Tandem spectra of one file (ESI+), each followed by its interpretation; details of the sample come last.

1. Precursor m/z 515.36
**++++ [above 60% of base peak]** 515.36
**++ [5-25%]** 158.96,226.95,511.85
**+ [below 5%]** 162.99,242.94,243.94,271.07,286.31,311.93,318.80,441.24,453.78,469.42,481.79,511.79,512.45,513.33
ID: Composition C26H52NaO8+; not identified further. This ion alone may not settle the call. Retention time: 437 s.

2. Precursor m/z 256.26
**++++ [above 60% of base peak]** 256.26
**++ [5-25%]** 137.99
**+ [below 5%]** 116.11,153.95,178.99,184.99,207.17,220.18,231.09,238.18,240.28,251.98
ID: Tentative composition C16H34NO+. Possibly formed in the source. Retention time: 421 s.

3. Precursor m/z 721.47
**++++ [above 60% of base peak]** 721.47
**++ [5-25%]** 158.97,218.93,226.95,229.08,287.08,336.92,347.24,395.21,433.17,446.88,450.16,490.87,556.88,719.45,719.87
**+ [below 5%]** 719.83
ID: Tentative composition C44H65O8+. This ion alone may not settle the call. Retention time: 415 s.

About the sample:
Source: Cyanobacteria
Mass spectrometer: maXis
Preparation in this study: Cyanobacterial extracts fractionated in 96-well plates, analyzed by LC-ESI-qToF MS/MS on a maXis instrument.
Method: LC-ESI-qToF MS/MS, maXis
Study: Cyanobacteria
